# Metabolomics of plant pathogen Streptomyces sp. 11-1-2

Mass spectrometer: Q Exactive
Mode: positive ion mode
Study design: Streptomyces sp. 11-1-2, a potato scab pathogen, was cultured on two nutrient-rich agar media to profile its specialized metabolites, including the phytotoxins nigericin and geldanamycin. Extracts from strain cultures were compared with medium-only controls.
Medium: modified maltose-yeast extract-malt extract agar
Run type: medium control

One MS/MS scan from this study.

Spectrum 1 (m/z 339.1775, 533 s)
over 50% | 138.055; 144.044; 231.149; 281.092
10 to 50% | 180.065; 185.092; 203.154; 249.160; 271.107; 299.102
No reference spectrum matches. No formula scored well. Fragments with one fitting formula: 138.055 C7H8NO2+.
